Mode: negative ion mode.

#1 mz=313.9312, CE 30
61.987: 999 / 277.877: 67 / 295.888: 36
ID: Reads as inorganic or metal-containing ion. Estimated probability 0.80. Elutes at 19.0 min.

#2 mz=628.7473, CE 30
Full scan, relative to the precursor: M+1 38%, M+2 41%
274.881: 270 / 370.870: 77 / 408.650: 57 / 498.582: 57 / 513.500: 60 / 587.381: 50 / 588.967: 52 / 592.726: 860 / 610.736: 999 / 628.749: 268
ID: Reads as inorganic or metal-containing ion. Estimated probability 0.80. Elutes at 19.0 min.

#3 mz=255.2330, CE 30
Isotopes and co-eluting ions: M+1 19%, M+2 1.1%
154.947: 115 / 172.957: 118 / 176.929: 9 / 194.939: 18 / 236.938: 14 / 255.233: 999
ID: Ion formula probably C16H31O2-. Elutes at 19.0 min.

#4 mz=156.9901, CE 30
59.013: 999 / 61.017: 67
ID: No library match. No confident formula. Mass differences fit H3PO4 to 59.013. The spectrum may be mixed. Elutes at 18.9 min.

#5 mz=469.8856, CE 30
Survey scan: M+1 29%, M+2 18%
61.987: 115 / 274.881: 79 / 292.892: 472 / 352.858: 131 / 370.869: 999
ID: Reads as inorganic or metal-containing ion. Estimated probability 0.80. Elutes at 18.9 min.

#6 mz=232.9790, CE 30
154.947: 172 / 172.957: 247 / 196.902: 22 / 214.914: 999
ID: Reads as inorganic or metal-containing ion. Estimated probability 0.80. The spectrum may be mixed. Elutes at 19.0 min.

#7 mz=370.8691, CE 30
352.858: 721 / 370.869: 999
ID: Reads as inorganic or metal-containing ion. A better scan would help confirm this. Estimated probability 0.78. Elutes at 19.0 min.

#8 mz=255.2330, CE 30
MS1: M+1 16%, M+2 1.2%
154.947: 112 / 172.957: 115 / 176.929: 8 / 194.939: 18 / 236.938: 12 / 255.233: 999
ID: Ion formula probably C16H31O2-. Elutes at 19.0 min.

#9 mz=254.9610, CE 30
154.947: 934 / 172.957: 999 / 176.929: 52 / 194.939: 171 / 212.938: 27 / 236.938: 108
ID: Reads as inorganic or metal-containing ion. Estimated probability 0.80. The spectrum may be mixed. Elutes at 18.9 min.

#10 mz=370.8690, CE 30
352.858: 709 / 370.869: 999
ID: Reads as inorganic or metal-containing ion. A better scan would help confirm this. Estimated probability 0.78. Elutes at 18.9 min.

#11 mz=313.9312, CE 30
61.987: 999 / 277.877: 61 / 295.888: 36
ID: Reads as inorganic or metal-containing ion. Estimated probability 0.80. Elutes at 18.9 min.

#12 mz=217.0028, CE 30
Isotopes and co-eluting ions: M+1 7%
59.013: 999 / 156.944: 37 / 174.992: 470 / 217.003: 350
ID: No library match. Ranked ion formulas (unconfirmed): C4H11O6P2- (score 0.14, explains 79%). Mass differences fit C2H2O to 174.992. Elutes at 18.9 min.

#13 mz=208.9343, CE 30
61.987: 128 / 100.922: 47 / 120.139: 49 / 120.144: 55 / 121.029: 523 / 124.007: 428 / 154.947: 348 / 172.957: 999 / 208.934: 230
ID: Reads as metal adduct ion. Estimated probability 0.69. Elutes at 19.0 min.

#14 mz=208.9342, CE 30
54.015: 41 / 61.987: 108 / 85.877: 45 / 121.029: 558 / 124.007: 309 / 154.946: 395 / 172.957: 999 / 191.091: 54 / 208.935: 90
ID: Reads as metal adduct ion. Estimated probability 0.69. Elutes at 19.0 min.

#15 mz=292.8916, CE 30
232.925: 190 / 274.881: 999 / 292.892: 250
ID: Reads as inorganic or metal-containing ion. A better scan would help confirm this. Estimated probability 0.78. Elutes at 19.0 min.

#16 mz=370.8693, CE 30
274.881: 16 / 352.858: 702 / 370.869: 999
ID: Reads as inorganic or metal-containing ion. Estimated probability 0.80. Elutes at 19.0 min.

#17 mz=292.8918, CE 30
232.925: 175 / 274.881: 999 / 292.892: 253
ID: Reads as inorganic or metal-containing ion. A better scan would help confirm this. Estimated probability 0.78. Elutes at 19.0 min.

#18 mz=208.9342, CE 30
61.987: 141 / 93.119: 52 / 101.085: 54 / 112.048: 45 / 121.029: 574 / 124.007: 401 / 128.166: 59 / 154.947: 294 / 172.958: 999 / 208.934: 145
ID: Reads as metal adduct ion. Estimated probability 0.69. Elutes at 18.9 min.

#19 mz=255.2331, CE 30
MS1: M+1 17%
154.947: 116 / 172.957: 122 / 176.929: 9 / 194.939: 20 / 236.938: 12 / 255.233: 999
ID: Ion formula probably C16H31O2-. Elutes at 18.9 min.

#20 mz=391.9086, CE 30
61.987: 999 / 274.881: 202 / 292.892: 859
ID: Reads as inorganic or metal-containing ion. Estimated probability 0.80. Elutes at 18.9 min.

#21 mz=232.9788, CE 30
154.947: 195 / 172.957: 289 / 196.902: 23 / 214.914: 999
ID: Reads as inorganic or metal-containing ion. Estimated probability 0.80. The spectrum may be mixed. Elutes at 18.9 min.

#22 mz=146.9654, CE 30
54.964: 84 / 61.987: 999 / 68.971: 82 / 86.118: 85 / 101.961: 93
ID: Reads as inorganic or metal-containing ion. Estimated probability 0.65. Elutes at 19.0 min.

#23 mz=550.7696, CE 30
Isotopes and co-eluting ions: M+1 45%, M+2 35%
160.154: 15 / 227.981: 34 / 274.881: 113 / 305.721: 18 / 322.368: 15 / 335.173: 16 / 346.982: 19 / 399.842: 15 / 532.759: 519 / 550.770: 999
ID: Reads as inorganic or metal-containing ion. Estimated probability 0.65. Elutes at 19.0 min.

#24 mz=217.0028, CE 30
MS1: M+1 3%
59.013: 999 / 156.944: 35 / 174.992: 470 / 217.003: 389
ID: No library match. Ranked ion formulas (unconfirmed): C4H11O6P2- (score 0.22, explains 79%). Mass differences fit C2H2O to 174.992. Elutes at 19.0 min.

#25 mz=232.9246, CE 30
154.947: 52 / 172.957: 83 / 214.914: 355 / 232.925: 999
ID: Reads as inorganic or metal-containing ion. Estimated probability 0.80. Elutes at 19.0 min.

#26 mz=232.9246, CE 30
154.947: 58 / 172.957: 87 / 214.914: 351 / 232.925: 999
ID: Reads as inorganic or metal-containing ion. Estimated probability 0.80. Elutes at 18.9 min.

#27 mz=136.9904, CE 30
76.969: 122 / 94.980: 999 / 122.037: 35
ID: Reads as inorganic or metal-containing ion. A better scan would help confirm this. Estimated probability 0.71. Elutes at 19.0 min.

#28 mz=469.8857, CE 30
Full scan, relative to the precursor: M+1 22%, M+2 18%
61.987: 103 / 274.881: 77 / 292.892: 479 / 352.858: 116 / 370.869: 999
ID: Reads as inorganic or metal-containing ion. Estimated probability 0.80. Elutes at 18.9 min.

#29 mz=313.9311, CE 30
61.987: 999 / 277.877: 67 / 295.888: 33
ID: Reads as inorganic or metal-containing ion. Estimated probability 0.80. Elutes at 19.0 min.

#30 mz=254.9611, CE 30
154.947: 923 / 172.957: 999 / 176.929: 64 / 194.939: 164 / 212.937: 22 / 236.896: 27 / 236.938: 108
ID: Reads as inorganic or metal-containing ion. Estimated probability 0.80. The spectrum may be mixed. Elutes at 19.0 min.

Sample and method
Species: Mus musculus
Acquired on: Thermo Q Exactive HF-X Orbitrap
This injection: extract: acetonitrile/methanol/water 4/4/2; treatment: fed (control); material: Liver; method: HILIC negative mode; genotype: wild type
Dataset: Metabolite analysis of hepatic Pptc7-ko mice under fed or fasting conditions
